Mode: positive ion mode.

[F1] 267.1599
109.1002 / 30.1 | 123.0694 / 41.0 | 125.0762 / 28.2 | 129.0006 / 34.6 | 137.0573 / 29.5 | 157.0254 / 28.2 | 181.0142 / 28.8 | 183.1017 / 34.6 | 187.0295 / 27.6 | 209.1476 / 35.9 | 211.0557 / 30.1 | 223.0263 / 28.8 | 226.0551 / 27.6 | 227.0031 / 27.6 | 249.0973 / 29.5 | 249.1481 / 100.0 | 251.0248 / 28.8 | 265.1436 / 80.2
Precursor loses H2O to 249.1481. Elutes at 1.2 min.

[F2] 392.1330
119.0474 / 26.0 | 121.0283 / 8.3 [C7H5O2+] | 123.0454 / 52.8 | 124.0468 / 12.3 | 135.0423 / 12.2 | 139.0490 / 18.7 | 147.0434 / 46.5 [C9H7O2+] | 151.0394 / 100.0 [C8H7O3+] | 152.0399 / 27.7 | 161.0569 / 9.2 | 163.0393 / 9.8 [C9H7O3+] | 165.0555 / 12.9 [C9H9O3+] | 177.0538 / 9.4 [C10H9O3+] | 189.0972 / 8.7 | 217.0869 / 8.3 [C13H13O3+] | 265.1106 / 8.0 | 303.0863 / 44.9 [C16H15O6+] | 304.0973 / 14.4
Ion formula probably C19H22NO8+. Elutes at 2.5 min.

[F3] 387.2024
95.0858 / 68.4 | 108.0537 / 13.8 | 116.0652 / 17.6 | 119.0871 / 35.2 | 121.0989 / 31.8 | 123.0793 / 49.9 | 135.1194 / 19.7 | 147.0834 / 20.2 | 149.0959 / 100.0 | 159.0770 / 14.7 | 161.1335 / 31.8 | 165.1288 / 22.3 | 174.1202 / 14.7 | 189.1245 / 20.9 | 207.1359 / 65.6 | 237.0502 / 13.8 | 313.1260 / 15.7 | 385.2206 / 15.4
Ion C19H31O8+, likely [M+H]+ of C19H30O8; structure open. Some main peaks are unassigned, so the spectrum may be mixed. Elutes at 2.8 min.

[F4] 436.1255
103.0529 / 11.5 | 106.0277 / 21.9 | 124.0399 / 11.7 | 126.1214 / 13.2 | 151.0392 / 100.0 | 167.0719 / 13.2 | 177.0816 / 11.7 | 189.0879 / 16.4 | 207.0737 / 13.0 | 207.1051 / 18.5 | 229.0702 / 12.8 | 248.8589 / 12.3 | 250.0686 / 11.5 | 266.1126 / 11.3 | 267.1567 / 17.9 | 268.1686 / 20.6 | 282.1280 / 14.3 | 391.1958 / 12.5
Small ions: 124.0399 C6H6NO2+. Elutes at 3.0 min.

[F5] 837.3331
145.0676 / 34.6 | 161.0596 / 19.0 [C10H9O2+] | 167.0692 / 62.2 [C9H11O3+] | 173.0598 / 55.4 [C11H9O2+] | 187.0722 / 16.3 | 190.0624 / 27.3 [C11H10O3+•] | 205.0858 / 100.0 [C12H13O3+] | 206.0890 / 24.1 | 217.0845 / 62.0 [C13H13O3+] | 218.0896 / 27.3 | 235.0957 / 36.2 [C13H15O4+] | 265.1052 / 21.6 [C14H17O5+] | 315.0869 / 34.0 [C17H15O6+] | 330.1087 / 75.7 [C18H18O6+•] | 331.1105 / 28.7 | 450.2176 / 18.0 [C31H30O3+•] | 603.2045 / 61.6 [C30H35O13+] | 604.2118 / 24.1 [C30H36O13+•]
Ion formula probably C44H53O16+. Elutes at 3.4 min.

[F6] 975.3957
131.1014 / 3.4 | 139.0378 / 3.9 | 161.0604 / 5.9 [C10H9O2+] | 173.0950 / 3.8 | 181.0498 / 5.3 [C9H9O4+] | 192.0748 / 4.0 | 193.0868 / 4.3 [C11H13O3+] | 195.0662 / 3.5 | 219.0599 / 3.9 | 343.1154 / 6.7 | 379.2250 / 4.2 | 383.1657 / 3.5 | 447.1596 / 4.0 | 499.1924 / 100.0 | 500.1985 / 54.1 | 501.2002 / 10.2 | 502.2017 / 6.9 | 973.3591 / 3.8
Ion formula probably C50H64NaO18+. Another ion of the same compound would help confirm this. Elutes at 3.5 min.

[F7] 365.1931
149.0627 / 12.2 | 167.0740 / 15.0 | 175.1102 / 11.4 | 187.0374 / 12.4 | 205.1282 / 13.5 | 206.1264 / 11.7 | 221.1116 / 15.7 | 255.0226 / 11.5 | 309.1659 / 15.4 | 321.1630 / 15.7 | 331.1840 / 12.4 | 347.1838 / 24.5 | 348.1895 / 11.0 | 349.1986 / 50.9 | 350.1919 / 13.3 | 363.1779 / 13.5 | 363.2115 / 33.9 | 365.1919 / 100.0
Precursor loses H2O to 347.1838. Elutes at 3.7 min.

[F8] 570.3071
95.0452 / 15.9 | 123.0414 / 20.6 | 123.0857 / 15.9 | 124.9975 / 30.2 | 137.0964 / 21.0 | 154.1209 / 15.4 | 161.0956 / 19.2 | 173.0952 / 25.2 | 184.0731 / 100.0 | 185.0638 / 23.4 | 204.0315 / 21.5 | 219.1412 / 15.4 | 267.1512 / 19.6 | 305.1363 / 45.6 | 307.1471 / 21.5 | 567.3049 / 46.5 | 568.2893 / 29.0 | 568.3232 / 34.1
Small ions: 137.0964 C9H13O+. Elutes at 3.7 min.

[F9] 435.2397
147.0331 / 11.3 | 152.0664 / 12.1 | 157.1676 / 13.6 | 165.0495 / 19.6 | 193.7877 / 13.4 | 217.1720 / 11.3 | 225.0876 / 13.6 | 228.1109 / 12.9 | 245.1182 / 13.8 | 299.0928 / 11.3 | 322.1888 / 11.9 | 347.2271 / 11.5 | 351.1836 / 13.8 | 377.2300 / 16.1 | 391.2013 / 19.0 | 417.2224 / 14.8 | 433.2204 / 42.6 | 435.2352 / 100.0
No confident match or formula. Elutes at 3.9 min.

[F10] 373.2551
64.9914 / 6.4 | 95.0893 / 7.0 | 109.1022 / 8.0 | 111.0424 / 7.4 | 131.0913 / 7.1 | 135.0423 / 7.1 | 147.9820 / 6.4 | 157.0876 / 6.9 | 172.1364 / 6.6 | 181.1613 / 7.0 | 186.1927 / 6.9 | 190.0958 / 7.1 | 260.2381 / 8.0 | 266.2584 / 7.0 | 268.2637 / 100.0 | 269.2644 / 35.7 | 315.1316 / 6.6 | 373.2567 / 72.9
Unassigned. Elutes at 5.0 min.

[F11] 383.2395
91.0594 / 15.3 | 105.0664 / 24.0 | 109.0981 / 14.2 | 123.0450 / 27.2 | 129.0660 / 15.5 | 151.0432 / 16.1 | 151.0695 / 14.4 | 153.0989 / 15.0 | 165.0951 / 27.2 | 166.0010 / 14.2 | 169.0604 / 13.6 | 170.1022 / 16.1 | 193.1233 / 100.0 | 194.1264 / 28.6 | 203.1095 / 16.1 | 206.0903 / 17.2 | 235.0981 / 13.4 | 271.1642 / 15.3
Small ions: 169.0604 C7H9N2O3+, 123.0450 C7H7O2+. Elutes at 5.2 min.

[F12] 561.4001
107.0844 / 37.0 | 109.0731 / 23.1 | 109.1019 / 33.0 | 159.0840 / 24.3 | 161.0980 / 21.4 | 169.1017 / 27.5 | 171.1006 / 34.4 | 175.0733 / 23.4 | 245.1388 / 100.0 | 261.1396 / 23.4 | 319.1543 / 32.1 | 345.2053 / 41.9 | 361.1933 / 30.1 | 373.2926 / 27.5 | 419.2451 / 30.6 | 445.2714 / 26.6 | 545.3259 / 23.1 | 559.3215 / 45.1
Small ions: 169.1017 C13H13+, 109.1019 C8H13+. Elutes at 5.7 min.

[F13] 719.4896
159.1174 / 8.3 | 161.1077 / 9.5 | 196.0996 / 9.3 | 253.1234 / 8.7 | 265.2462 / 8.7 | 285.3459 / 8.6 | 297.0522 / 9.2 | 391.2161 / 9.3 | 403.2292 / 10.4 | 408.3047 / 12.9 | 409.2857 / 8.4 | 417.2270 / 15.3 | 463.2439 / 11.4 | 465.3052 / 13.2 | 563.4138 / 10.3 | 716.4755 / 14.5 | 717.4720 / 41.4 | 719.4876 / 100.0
Small ions: 159.1174 C12H15+. Elutes at 7.1 min.

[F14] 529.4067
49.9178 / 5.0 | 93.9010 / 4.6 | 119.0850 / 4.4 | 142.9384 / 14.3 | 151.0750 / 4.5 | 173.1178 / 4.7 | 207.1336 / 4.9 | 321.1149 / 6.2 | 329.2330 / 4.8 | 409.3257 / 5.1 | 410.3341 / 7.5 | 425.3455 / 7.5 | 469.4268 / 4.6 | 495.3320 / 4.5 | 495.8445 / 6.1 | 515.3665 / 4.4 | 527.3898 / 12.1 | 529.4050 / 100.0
Small ions: 173.1178 C9H17O3+, 119.0850 C9H11+. Elutes at 7.4 min.

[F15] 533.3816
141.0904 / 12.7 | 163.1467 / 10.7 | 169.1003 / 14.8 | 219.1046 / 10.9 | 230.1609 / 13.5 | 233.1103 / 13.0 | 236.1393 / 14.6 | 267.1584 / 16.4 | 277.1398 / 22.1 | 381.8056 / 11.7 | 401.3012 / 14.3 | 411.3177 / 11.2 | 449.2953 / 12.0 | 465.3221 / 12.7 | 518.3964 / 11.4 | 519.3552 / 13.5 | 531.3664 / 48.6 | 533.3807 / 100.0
Ion formula probably C30H54NaO6+. This spectrum alone may not be enough to confirm it. Elutes at 7.7 min.

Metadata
Study organism: Homo sapiens
Instrument: maXis
Study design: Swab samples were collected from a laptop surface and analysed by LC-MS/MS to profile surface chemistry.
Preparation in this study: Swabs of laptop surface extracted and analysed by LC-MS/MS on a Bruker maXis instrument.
This injection: material: laptop surface swab; setting: laptop surface
Title: laptop v3
